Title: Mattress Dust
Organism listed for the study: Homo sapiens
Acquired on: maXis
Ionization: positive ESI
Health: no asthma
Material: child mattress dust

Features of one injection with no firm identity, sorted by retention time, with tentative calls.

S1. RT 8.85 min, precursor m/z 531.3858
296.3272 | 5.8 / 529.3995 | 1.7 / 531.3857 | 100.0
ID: Tentative composition C27H56NaO8+. This ion alone may not settle the call.

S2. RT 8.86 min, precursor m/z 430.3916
311.2967 | 100.0 C20H39O2+ / 312.2986 | 30.5 / 313.2998 | 3.4 / 430.3893 | 13.2 C25H52NO4+ precursor
ID: Tentatively bis(2-hydroxyethyl)-methyl-(2-octadecanoyloxyethyl)azanium, CCCCCCCCCCCCCCCCCC(=O)OCC[N+](C)(CCO)CCO or a related isomer (C25H52NO4, [M]+). Confidence 0.62.
Possible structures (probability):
- 62% bis(2-hydroxyethyl)-methyl-(2-octadecanoyloxyethyl)azanium, CCCCCCCCCCCCCCCCCC(=O)OCC[N+](C)(CCO)CCO as [M]+
- 4% 2-(2-prop-2-enoxyethoxy)ethyl octadecanoate, C=CCOCCOCCOC(=O)CCCCCCCCCCCCCCCCC as [M+NH4]+
- 3% 2-[2-[2-(methylamino)ethoxy]ethoxy]ethyl octadecanoate, CCCCCCCCCCCCCCCCCC(=O)OCCOCCOCCNC as [M+H]+
- 31% not listed

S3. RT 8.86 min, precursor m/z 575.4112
255.2330 | 2.7 C16H31O2+ / 541.3427 | 1.9 / 575.4120 | 100.0 C29H60NaO9+ precursor
ID: C29H60NaO9+; most likely C29H60O9 as [M+Na]+. No structure assigned. Likely class: Organooxygen compounds. This ion alone may not settle the call. Confidence 0.92.

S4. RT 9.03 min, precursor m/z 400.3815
95.0841 | 1.7 / 311.2949 | 30.6 C20H39O2+ (C4H11NO lost) / 312.2982 | 5.7 / 341.3059 | 70.3 C21H41O3+ (C3H9N lost) / 342.3090 | 12.7 / 343.3110 | 1.9 / 400.3802 | 100.0 C24H50NO3+ precursor
ID: C24H50NO3+; most likely C24H50NO3 as [M]+. No structure assigned. Confidence 0.79.

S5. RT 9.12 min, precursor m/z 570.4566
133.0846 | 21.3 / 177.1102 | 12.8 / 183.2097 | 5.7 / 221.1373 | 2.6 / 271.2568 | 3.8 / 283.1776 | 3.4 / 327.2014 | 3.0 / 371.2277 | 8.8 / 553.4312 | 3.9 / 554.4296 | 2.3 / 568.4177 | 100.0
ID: C29H64NO9+; most likely C29H60O9 as [M+NH4]+. No structure assigned. Some main peaks are unassigned, so the spectrum may be mixed.

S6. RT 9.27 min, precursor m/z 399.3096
109.1002 | 0.6 / 267.2708 | 0.8 C18H35O+ / 311.2952 | 9.6 C20H39O2+ (CH5NaO3 lost) / 312.2988 | 2.7 / 341.3054 | 8.1 C21H41O3+ (H3NaO2 lost) / 342.3107 | 1.9 / 399.3094 | 100.0 C21H44NaO5+ precursor
ID: Tentatively 2-[2-[2-(2-tridecan-7-yloxyethoxy)ethoxy]ethoxy]ethanol, CCCCCCC(CCCCCC)OCCOCCOCCOCCO or a related isomer (C21H44O5, [M+Na]+). Likely class: Organooxygen compounds. This ion alone may not settle the call. Confidence 0.51.

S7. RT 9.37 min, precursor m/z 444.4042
311.2938 | 100.0 C20H39O2+ / 312.2965 | 19.9 / 325.3132 | 3.0 / 444.4041 | 11.0 C26H54NO4+ precursor
ID: Tentative composition C26H54NO4+. Confidence 0.68.
Possible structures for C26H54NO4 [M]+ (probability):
- 11% CCCCCCCCCCCCCCCCCC(=O)OCC[N+](C)(C)CCOCCO (in silico)
- 89% not listed

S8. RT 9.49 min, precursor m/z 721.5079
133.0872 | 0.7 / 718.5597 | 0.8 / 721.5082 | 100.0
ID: Composition C36H74NaO12+; not identified further. This ion alone may not settle the call.

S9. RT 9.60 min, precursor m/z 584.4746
133.0849 | 100.0 / 134.0897 | 11.6 / 141.1656 | 10.8 / 177.1114 | 82.8 / 197.2263 | 25.7 C14H29+ / 221.1376 | 21.4 C10H21O5+ / 239.1457 | 8.9 C17H19O+ / 285.2782 | 21.0 C18H37O2+ / 327.2004 | 8.6 C14H31O8+ / 329.3061 | 17.7 / 371.2275 | 24.7 C16H35O9+ / 567.4476 | 23.0 C30H63O9+ (NH3 lost) / 568.4515 | 16.1 / 584.4698 | 12.7 C30H66NO9+ precursor
ID: Tentatively CCCCCCCCCCCCCCOCCOCCOCCOCCOCCOCCOCCOCCO or a related isomer (C30H62O9, [M+NH4]+). Confidence 0.52.
Possible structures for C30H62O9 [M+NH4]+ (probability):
- 52% CCCCCCCCCCCCCCOCCOCCOCCOCCOCCOCCOCCOCCO
- 48% not listed

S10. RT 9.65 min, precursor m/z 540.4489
127.1462 | 10.7 C9H19+ / 133.0857 | 100.0 / 134.0877 | 11.3 / 155.1773 | 8.4 / 177.1119 | 76.4 / 197.2264 | 18.0 C14H29+ / 221.1366 | 17.6 / 239.1497 | 10.8 C10H23O6+ / 283.1772 | 13.9 / 285.2781 | 10.9 C18H37O2+ / 327.2002 | 37.7 C14H31O8+ / 329.3066 | 16.0 / 523.4193 | 41.6 C28H59O8+ (NH3 lost) / 524.4230 | 17.7
ID: C28H62NO8+; most likely C28H58O8 as [M+NH4]+. No structure assigned. Likely class: Organooxygen compounds. A better scan would help confirm this. Confidence 0.83.
Possible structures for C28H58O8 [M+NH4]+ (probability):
- 36% CCCCCCCCCCCCCCOCCOCCOCCOCCOCCOCCOCCO
- 64% not listed

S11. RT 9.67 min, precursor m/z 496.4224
133.0855 | 100.0 / 177.0843 | 9.6 / 177.1119 | 59.3 / 178.1138 | 14.0 / 195.1237 | 32.5 C8H19O5+ / 197.2237 | 13.1 / 221.1369 | 12.9 / 241.2558 | 13.1 / 283.1746 | 39.7 C12H27O7+ / 284.1781 | 13.2 / 285.2786 | 40.0 / 329.3042 | 9.6 / 479.3918 | 19.4 C26H55O7+ (NH3 lost) / 480.3933 | 13.7 C25H54NO7+ (CH4 lost)
ID: C26H58NO7+; most likely C26H54O7 as [M+NH4]+. No structure assigned. Likely class: Organooxygen compounds. A better scan would help confirm this. Confidence 0.89.
Possible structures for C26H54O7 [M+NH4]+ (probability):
- 35% 3,6,9,12,15,18-Hexaoxadotriacontan-1-ol, CCCCCCCCCCCCCCOCCOCCOCCOCCOCCOCCO
- 6% CCCCCCCCCCCCC(C)OCCOCCOCCOCCOCCOCCO (in silico)
- 59% not listed

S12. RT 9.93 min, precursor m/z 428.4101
95.0828 | 4.8 / 339.3266 | 17.5 C22H43O2+ (C4H11NO lost) / 340.3302 | 12.0 / 369.3351 | 53.0 C23H45O3+ (C3H9N lost) / 370.3372 | 10.1 / 428.4098 | 100.0 C26H54NO3+ precursor
ID: C26H54NO3+; most likely C26H54NO3 as [M]+. No structure assigned. A better scan would help confirm this. Confidence 0.75.
Possible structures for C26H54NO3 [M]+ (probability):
- 13% CCCCCCCCCCCCCCCCCCCC(=O)OCC[N+](C)(C)CCO (in silico)
- 87% not listed

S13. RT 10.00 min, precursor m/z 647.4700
133.0860 | 1.2 / 177.1102 | 1.9 / 188.0998 | 1.0 / 377.2160 | 1.0 C16H34NaO8+ / 606.8820 | 1.4 / 647.4701 | 100.0 C33H68NaO10+ precursor
ID: C33H68NaO10+; most likely C33H68O10 as [M+Na]+. No structure assigned. A better scan would help confirm this. Confidence 0.72.
Possible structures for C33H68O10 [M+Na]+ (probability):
- 17% CCCCCCCCCCCCCCCOCCOCCOCCOCCOCCOCCOCCOCCOCCO
- 7% CCCCCCCCCCCCOCC(C)OCC(C)OCC(C)OCCOCCOCCOCCOCCOCCO
- 6% CCCCCCCCCCCCCOCCOCCOCCOCCOCCOCCOCCOCCOCCOCC
- 70% not listed

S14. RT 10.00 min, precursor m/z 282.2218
106.0639 | 7.7 C7H8N+ / 120.0802 | 2.8 / 134.0959 | 100.0 C9H12N+ / 135.0983 | 8.8 / 148.1137 | 3.0 / 170.0943 | 2.8 / 210.1274 | 17.3 C15H16N+ (C5H12 lost) / 211.1349 | 25.3 / 212.1343 | 3.7 / 224.1431 | 4.6 C16H18N+ (C4H10 lost) / 282.2215 | 94.1 C20H28N+ precursor
ID: [M+H]+ of C20H27N; best candidate, uncertain: N-phenyl-4-(2,4,4-trimethylpentan-2-yl)aniline, CC(C)(C)CC(C)(C)c1ccc(Nc2ccccc2)cc1. Confidence 0.57.
Possible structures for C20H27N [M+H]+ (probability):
- 57% N-phenyl-4-(2,4,4-trimethylpentan-2-yl)aniline, CC(C)(C)CC(C)(C)c1ccc(Nc2ccccc2)cc1
- 10% DBDPA, CC(C)(C)c1ccc(Nc2ccc(C(C)(C)C)cc2)cc1
- 6% 4-(2-methylheptan-2-yl)-N-phenylaniline, CCCCCC(C)(C)c1ccc(Nc2ccccc2)cc1
- 27% not listed

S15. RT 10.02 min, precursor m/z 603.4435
117.0873 | 3.0 / 133.0851 | 21.6 / 144.0748 | 11.4 / 166.0884 | 9.6 / 177.1113 | 17.7 / 188.1031 | 6.2 / 221.1339 | 5.1 C17H17+ / 333.1922 | 4.3 / 334.1896 | 3.0 / 377.2131 | 8.4 C16H34NaO8+ / 421.2352 | 4.2 / 427.3022 | 3.7 C22H44NaO6+ / 569.3276 | 3.1 / 603.4431 | 100.0 C31H64NaO9+ precursor
ID: C31H64NaO9+; most likely C31H64O9 as [M+Na]+. No structure assigned. Confidence 0.77.
Possible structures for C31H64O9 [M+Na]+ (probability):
- 28% CCCCCCCCCCCCCCCOCCOCCOCCOCCOCCOCCOCCOCCO
- 16% CCCCCCCCCCCCCOCCOCCOCCOCCOCCOCCOCCOCCOCC
- 4% CCCCCCCCCCCCOCC(C)OCC(C)OCC(C)OCCOCCOCCOCCOCCO
- 52% not listed
